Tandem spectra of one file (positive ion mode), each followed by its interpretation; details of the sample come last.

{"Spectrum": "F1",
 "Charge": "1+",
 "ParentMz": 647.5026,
 "peak_list": [[55.055, 109, "C4H7+"], [67.055, 568, "C5H7+"], [69.071, 143, "C5H9+"], [79.055, 325, "C6H7+"], [81.071, 539, "C6H9+"], [83.086, 106, "C6H11+"], [91.055, 372, "C7H7+"], [93.071, 397, "C7H9+"], [95.086, 458, "C7H11+"], [105.070, 188, "C8H9+"], [107.086, 183, "C8H11+"], [109.102, 163, "C8H13+"], [117.070, 167, "C9H9+"], [119.086, 219, "C9H11+"], [121.102, 134, "C9H13+"], [131.086, 200, "C10H11+"], [133.102, 146, "C10H13+"], [145.101, 116, "C11H13+"], [423.173, 200], [479.235, 564], [535.298, 1000], [591.361, 821]]}
Assignment: Tentative composition C43H67O4+. This scan alone may not settle the call. It comes off at 8.2 min.

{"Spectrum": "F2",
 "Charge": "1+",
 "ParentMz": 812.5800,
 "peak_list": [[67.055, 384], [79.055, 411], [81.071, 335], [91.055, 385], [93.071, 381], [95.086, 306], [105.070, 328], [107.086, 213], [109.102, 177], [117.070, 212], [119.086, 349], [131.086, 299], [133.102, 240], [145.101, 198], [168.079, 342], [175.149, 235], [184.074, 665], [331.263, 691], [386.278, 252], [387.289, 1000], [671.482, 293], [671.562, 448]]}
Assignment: Precursor loses C2H8NO4P to 671.562. Fragments with one fitting formula: 145.101 C11H13+, 133.102 C10H13+, 131.086 C10H11+, 119.086 C9H11+, 117.070 C9H9+, 109.102 C8H13+, 107.086 C8H11+, 105.070 C8H9+, 95.086 C7H11+, 93.071 C7H9+, 91.055 C7H7+, 81.071 C6H9+, 79.055 C6H7+, 67.055 C5H7+. No formula scored well. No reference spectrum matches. The spectrum may be mixed. It comes off at 8.3 min.

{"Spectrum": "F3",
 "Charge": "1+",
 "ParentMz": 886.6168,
 "peak_list": [[86.097, 64, "C5H12N+"], [184.074, 1000, "C5H15NO4P+"]]}
Assignment: C48H89NO11P+; most likely C48H88NO11P as [M+H]+. No structure assigned. It comes off at 7.3 min.
Ranked candidates for C48H88NO11P [M+H]+: CCCCCC=CCC(O)C(O)CCCCCCCC(=O)OCC(COP(=O)([O-])OCC[N+](C)(C)C)OC(=O)CCCCCCCCCCc1oc(CCCCC)c(C)c1C, p=0.06; CCCCCC=CCC=CCCCCCCCCCC(=O)OC(COC(=O)CCCCCCC1C(O)CC(O)C1C=CC(O)CCCCC)COP(=O)([O-])OCC[N+](C)(C)C, p=0.05; CCCCCC=CCC=CCCCCCCCCCC(=O)OCC(COP(=O)([O-])OCC[N+](C)(C)C)OC(=O)CCCCCCC1C(O)CC(O)C1C=CC(O)CCCCC, p=0.04; CCCCCC=CCC(O)C(O)CCCCCCCC(=O)OC(COC(=O)CCCCCCCCCCc1oc(CCCCC)c(C)c1C)COP(=O)([O-])OCC[N+](C)(C)C, p=0.04; not listed, p=0.81

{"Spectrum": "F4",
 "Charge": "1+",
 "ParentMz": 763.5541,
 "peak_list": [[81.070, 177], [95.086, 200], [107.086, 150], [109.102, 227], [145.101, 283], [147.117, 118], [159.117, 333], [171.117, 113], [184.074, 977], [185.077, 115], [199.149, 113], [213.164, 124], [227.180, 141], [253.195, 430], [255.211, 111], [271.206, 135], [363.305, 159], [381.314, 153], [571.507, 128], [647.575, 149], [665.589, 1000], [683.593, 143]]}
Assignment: Fragments with one fitting formula: 171.117 C13H15+, 159.117 C12H15+, 109.102 C8H13+, 107.086 C8H11+, 95.086 C7H11+, 81.070 C6H9+. No formula scored well. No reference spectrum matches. It comes off at 7.3 min.

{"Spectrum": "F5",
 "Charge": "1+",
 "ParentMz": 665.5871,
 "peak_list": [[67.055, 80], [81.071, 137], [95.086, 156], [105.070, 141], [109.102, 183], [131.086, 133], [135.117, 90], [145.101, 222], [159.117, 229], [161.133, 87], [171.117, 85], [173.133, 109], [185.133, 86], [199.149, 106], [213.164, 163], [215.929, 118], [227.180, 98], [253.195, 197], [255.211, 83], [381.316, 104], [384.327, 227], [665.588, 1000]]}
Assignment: Fragments with one fitting formula: 173.133 C13H17+, 171.117 C13H15+, 161.133 C12H17+, 159.117 C12H15+, 145.101 C11H13+, 135.117 C10H15+, 131.086 C10H11+, 109.102 C8H13+, 105.070 C8H9+, 95.086 C7H11+, 81.071 C6H9+, 67.055 C5H7+. No formula scored well. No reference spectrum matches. It comes off at 7.3 min.

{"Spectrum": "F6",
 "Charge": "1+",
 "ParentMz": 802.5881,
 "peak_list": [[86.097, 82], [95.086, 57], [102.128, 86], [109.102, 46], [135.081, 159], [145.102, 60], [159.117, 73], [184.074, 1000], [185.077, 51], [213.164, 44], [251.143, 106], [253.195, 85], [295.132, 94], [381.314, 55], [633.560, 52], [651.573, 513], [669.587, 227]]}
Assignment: Fragments with one fitting formula: 159.117 C12H15+, 145.102 C11H13+, 102.128 C6H16N+, 95.086 C7H11+, 86.097 C5H12N+. No formula scored well. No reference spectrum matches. It comes off at 6.7 min.

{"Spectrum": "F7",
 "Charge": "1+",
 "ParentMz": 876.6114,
 "peak_list": [[86.097, 88, "C5H12N+"], [184.074, 1000, "C5H15NO4P+"], [215.025, 49], [693.565, 171, "C49H73O2+ (loss of CH14NO7P)"]]}
Assignment: Probably PC 42:7;O, C50H86NO9P, as [M+H]+. It comes off at 7.0 min.

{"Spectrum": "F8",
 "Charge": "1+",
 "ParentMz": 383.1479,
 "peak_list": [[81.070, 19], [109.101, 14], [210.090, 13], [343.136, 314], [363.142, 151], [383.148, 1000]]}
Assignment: Precursor loses HF to 363.142. Fragments with one fitting formula: 81.070 C6H9+. No formula scored well. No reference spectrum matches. It comes off at 7.6 min.

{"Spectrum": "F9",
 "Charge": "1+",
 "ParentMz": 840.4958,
 "peak_list": [[86.097, 167, "C5H12N+"], [162.956, 147, "C2H5KO4P+"], [184.074, 1000], [185.077, 77]]}
Assignment: Probably PC 38:8, C46H76NO8P, as [M+K]+. This ion alone may not settle the call. It comes off at 7.7 min.

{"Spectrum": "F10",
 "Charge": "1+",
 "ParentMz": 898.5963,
 "peak_list": [[86.097, 83, "C5H12N+"], [184.074, 1000, "C5H15NO4P+"]]}
Assignment: Probably PC 44:10;O, C52H84NO9P, as [M+H]+. It comes off at 7.1 min.

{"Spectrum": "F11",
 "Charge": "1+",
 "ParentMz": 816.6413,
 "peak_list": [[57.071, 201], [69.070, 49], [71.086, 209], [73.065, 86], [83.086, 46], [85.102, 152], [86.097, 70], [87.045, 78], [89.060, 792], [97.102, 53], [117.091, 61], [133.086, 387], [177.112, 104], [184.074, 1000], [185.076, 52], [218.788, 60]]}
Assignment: Fragments with one fitting formula: 133.086 C6H13O3+, 117.091 C6H13O2+, 97.102 C7H13+, 89.060 C4H9O2+, 87.045 C4H7O2+, 86.097 C5H12N+, 85.102 C6H13+, 73.065 C4H9O+, 71.086 C5H11+, 57.071 C4H9+. No formula scored well. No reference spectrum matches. It comes off at 6.8 min.

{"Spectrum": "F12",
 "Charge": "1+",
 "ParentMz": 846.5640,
 "peak_list": [[86.097, 71, "C5H12N+"], [184.074, 1000, "C5H15NO4P+"]]}
Assignment: Tentatively the lipid PC 40:7;O2 (C48H82NO10P, [M+H-H2O]+). It comes off at 6.8 min.

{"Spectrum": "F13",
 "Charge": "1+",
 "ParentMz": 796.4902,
 "peak_list": [[86.097, 185, "C5H12N+"], [146.982, 200, "C2H5NaO4P+"], [184.074, 1000], [216.877, 44], [613.422, 239, "C32H63NaO7P+ (loss of C12H9NO)"]]}
Assignment: Tentative composition C44H72NNaO8P+. Likely class: Glycerophospholipids. It comes off at 6.7 min.

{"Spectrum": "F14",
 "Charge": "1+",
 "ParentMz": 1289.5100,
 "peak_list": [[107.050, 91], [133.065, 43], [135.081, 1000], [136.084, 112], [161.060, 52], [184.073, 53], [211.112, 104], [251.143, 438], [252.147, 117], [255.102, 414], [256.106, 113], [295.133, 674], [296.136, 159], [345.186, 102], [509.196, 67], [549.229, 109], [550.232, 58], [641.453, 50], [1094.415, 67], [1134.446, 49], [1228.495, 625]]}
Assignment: Fragments with one fitting formula: 135.081 C9H11O+, 107.050 C7H7O+. No formula scored well. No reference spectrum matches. It comes off at 7.8 min.

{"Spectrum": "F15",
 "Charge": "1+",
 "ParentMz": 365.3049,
 "peak_list": [[57.071, 20, "C4H9+"], [69.071, 43, "C5H9+"], [81.071, 29, "C6H9+"], [83.086, 30, "C6H11+"], [93.070, 25, "C7H9+"], [95.086, 52, "C7H11+"], [107.086, 63, "C8H11+"], [109.102, 32, "C8H13+"], [119.086, 23, "C9H11+"], [121.101, 37, "C9H13+"], [133.101, 19, "C10H13+"], [135.117, 31, "C10H15+"], [149.133, 33, "C11H17+"], [163.149, 39, "C12H19+"], [167.143, 52, "C11H19O+ (loss of C12H22O2)"], [177.164, 19, "C13H21+ (loss of C10H20O3)"], [203.053, 32], [263.200, 21], [305.284, 42, "C21H37O+ (loss of C2H4O2)"], [333.279, 250, "C22H37O2+ (loss of CH4O)"], [347.295, 25, "C23H39O2+ (loss of H2O)"], [365.306, 1000, "C23H41O3+ precursor"]]}
Assignment: Tentatively CCCCCc1oc(CCCCCCCCCCC(=O)OC)c(C)c1C or a related isomer (C23H40O3, [M+H]+). It comes off at 7.5 min.
Ranked candidates for C23H40O3 [M+H]+: CCCCCc1oc(CCCCCCCCCCC(=O)OC)c(C)c1C, p=0.41; not listed, p=0.59

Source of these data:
Sample origin: Danio rerio
Acquired on: Thermo Q Exactive HF-X Orbitrap
Study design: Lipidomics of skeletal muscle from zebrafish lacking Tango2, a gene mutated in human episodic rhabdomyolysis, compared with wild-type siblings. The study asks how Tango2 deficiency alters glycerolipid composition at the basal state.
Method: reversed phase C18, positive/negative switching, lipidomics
Time: 4 weeks
Genotype: tango2 mutant
Material: muscle
Sample: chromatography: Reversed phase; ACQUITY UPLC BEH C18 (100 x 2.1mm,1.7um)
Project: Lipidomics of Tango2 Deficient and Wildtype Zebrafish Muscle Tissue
